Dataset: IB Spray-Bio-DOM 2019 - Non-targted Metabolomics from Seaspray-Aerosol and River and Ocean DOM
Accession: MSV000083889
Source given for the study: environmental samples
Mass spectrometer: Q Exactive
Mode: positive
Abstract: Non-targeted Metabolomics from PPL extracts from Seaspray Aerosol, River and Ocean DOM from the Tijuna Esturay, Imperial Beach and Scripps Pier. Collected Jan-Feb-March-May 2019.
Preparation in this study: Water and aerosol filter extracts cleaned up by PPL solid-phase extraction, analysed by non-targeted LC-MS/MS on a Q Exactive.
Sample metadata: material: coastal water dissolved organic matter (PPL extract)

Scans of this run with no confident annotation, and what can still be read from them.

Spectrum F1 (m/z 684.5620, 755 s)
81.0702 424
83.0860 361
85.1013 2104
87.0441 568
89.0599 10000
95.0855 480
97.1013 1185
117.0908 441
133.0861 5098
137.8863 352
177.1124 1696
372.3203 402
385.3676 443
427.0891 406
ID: Likely CCCCCCCCCCCCCCCCCCOCCOCCOCCOCCOCCOCCOCCOCCOCCO or a close isomer (C36H74O10, [M+NH4]+). Likely class: Organooxygen compounds. (p = 0.72).
Peak assignments: 81.0702 C6H9+ | 85.1013 C6H13+ | 87.0441 C4H7O2+ | 95.0855 C7H11+ | 97.1013 C7H13+ | 117.0908 C6H13O2+
Possible structures for C36H74O10 [M+NH4]+ (probability): CCCCCCCCCCCCCCCCCCOCCOCCOCCOCCOCCOCCOCCOCCOCCO (0.72) | something else (0.28)

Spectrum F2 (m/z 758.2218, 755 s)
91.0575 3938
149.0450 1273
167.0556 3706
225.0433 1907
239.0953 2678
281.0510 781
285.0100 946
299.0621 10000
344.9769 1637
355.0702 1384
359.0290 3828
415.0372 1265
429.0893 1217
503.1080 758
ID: Reads as siloxane background ion. (p = 0.95)

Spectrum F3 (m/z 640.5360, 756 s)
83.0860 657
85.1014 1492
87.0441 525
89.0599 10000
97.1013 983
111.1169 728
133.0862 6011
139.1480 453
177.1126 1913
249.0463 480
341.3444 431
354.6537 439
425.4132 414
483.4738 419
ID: Tentatively CCCCCCCCCCCCCCCCCCOCCOCCOCCOCCOCCOCCOCCOCCO or a related isomer (C34H70O9, [M+NH4]+). (p = 0.61).
Peak assignments: 83.0860 C6H11+ | 85.1014 C6H13+ | 87.0441 C4H7O2+ | 97.1013 C7H13+ | 111.1169 C8H15+ | 139.1480 C10H19+
Possible structures for C34H70O9 [M+NH4]+ (probability): CCCCCCCCCCCCCCCCCCOCCOCCOCCOCCOCCOCCOCCOCCO (0.61) | something else (0.39)

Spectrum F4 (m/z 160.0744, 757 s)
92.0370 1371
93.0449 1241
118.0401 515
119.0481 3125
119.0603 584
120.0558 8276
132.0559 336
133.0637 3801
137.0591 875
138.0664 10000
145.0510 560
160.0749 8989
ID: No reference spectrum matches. No confident formula. Precursor loses HCN to 133.0637. Low-mass fragments fit 145.0510 C7H5N4+, 120.0558 C6H6N3+, 119.0603 C7H7N2+, 118.0401 C6H4N3+, 93.0449 C5H5N2+.

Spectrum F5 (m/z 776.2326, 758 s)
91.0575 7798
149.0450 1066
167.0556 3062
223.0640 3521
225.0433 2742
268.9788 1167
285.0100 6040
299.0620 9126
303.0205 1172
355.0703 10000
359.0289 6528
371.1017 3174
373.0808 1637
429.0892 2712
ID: Reads as siloxane background ion. (p = 0.95)

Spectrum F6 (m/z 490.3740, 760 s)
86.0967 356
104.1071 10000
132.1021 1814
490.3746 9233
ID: Likely LDGCC 16:0, CCCCCCCCCCCCCCCC(=O)OCC(O)COC(OCC[N+](C)(C)C)C(=O)[O-] or a close isomer (C26H51NO7, [M+H]+). (p = 0.84).
Peak assignments: 104.1071 C5H14NO+ | 132.1021 C6H14NO2+ | 490.3746 C26H52NO7+ precursor
Possible structures for C26H51NO7 [M+H]+ (probability): LDGCC 16:0, CCCCCCCCCCCCCCCC(=O)OCC(O)COC(OCC[N+](C)(C)C)C(=O)[O-] (0.84) | something else (0.16)

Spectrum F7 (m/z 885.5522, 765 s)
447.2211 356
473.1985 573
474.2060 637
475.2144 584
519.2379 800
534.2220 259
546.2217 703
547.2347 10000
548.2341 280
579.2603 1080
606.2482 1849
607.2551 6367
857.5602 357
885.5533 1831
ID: Tentatively Pheophytin-b, C=Cc1c(C)c2cc3nc(c4c5[nH]c(cc6nc(cc1[nH]2)C(C=O)=C6CC)c(C)c5C(=O)C4C(=O)OC)C(CCC(=O)OCC=C(C)CCCC(C)CCCC(C)CCCC(C)C)C3C or a related isomer (C55H72N4O6, [M+H]+). (p = 0.51).
Peak assignments: 473.1985 C30H25N4O2+ | 474.2060 C32H28NO3+ | 547.2347 C33H31N4O4+ | 579.2603 C34H35N4O5+ | 606.2482 C35H34N4O6+• | 607.2551 C35H35N4O6+ | 885.5533 C55H73N4O6+ precursor
Possible structures for C55H72N4O6 [M+H]+ (probability): Pheophytin-b, C=Cc1c(C)c2cc3nc(c4c5[nH]c(cc6nc(cc1[nH]2)C(C=O)=C6CC)c(C)c5C(=O)C4C(=O)OC)C(CCC(=O)OCC=C(C)CCCC(C)CCCC(C)CCCC(C)C)C3C (0.38) | something else (0.62)

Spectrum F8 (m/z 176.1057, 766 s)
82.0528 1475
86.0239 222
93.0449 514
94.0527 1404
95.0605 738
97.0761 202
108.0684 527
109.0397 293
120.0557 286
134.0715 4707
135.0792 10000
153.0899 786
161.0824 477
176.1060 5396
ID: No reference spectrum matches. No confident formula. Low-mass fragments fit 134.0715 C7H8N3+.

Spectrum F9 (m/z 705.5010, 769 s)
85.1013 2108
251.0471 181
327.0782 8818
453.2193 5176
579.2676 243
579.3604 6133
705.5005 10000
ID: Best ion formula, uncertain: C45H70O4P+. (p = 0.67).
Peak assignments: 85.1013 C6H13+ | 327.0782 C18H16O4P+ | 453.2193 C27H34O4P+ | 579.3604 C36H52O4P+ | 705.5005 C45H70O4P+ precursor
Possible structures for C45H69O4P [M+H]+ (probability): tris(2-nonylphenyl) phosphate, CCCCCCCCCc1ccccc1OP(=O)(Oc1ccccc1CCCCCCCCC)Oc1ccccc1CCCCCCCCC (0.09) | tris[2-(7-methyloctyl)phenyl] phosphate, CC(C)CCCCCCc1ccccc1OP(=O)(Oc1ccccc1CCCCCCC(C)C)Oc1ccccc1CCCCCCC(C)C (0.07) | tris(4-nonylphenyl) phosphate, CCCCCCCCCc1ccc(OP(=O)(Oc2ccc(CCCCCCCCC)cc2)Oc2ccc(CCCCCCCCC)cc2)cc1 (0.07) | CCCCCCC(C)(C)c1ccc(OP(=O)(Oc2ccc(C(C)(C)CCCCCC)cc2)Oc2ccc(C(C)(C)CCCCCC)cc2)cc1 (in silico) (0.04) | something else (0.73)

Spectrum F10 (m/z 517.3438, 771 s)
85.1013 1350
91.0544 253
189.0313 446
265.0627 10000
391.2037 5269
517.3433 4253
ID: Best ion formula, uncertain: C31H50O4P+. (p = 0.88).
Peak assignments: 85.1013 C6H13+ | 189.0313 C7H10O4P+ | 265.0627 C13H14O4P+ | 391.2037 C22H32O4P+ | 517.3433 C31H50O4P+ precursor

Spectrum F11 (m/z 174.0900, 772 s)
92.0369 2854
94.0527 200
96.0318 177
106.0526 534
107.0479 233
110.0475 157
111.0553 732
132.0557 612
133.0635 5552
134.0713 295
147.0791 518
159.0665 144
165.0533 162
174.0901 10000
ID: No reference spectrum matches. No confident formula. Low-mass fragments fit 134.0713 C7H8N3+, 132.0557 C7H6N3+.

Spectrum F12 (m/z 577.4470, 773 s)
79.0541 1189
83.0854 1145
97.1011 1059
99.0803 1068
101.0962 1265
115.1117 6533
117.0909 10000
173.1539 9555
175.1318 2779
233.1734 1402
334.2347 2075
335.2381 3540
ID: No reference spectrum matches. Tentative formulas, best first: C35H61O6+ 0.85. Top candidate: [M+H]+ of C35H60O6. Assuming C35H61O6+: main product ions: 173.1539 C10H21O2+, 117.0909 C6H13O2+, 115.1117 C7H15O+, 101.0962 C6H13O+, 99.0803 C6H11O+, 97.1011 C7H13+, 83.0854 C6H11+, 79.0541 C6H7+.

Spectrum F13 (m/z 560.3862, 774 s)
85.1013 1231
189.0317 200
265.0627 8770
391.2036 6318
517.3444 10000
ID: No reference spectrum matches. Tentative formulas, best first: C33H55NO4P+ 0.35. Low-mass fragments fit 85.1013 C6H13+.

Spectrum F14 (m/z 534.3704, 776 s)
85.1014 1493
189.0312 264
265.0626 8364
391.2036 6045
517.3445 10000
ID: Best ion formula, uncertain: C31H53NO4P+. (p = 0.68).
Peak assignments: 85.1014 C6H13+ | 265.0626 C13H14O4P+ | 391.2036 C22H32O4P+ | 517.3445 C31H50O4P+ (NH3 lost)

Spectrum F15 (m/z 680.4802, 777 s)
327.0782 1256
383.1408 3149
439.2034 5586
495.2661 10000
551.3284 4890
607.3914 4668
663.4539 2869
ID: Likely Tris(2,4-di-tert-butylphenyl)phosphate, CC(C)(C)c1ccc(OP(=O)(Oc2ccc(C(C)(C)C)cc2C(C)(C)C)Oc2ccc(C(C)(C)C)cc2C(C)(C)C)c(C(C)(C)C)c1 (C42H63O4P, [M+NH4]+). Likely class: Organic phosphoric acids and derivatives. (p = 0.84).
Peak assignments: 327.0782 C18H16O4P+ | 383.1408 C22H24O4P+ | 439.2034 C26H32O4P+ | 495.2661 C30H40O4P+ | 551.3284 C34H48O4P+ | 607.3914 C38H56O4P+ (C4H11N lost) | 663.4539 C42H64O4P+ (NH3 lost)
Possible structures for C42H63O4P [M+NH4]+ (probability): Tris(2,4-di-tert-butylphenyl)phosphate, CC(C)(C)c1ccc(OP(=O)(Oc2ccc(C(C)(C)C)cc2C(C)(C)C)Oc2ccc(C(C)(C)C)cc2C(C)(C)C)c(C(C)(C)C)c1 (0.84) | something else (0.16)
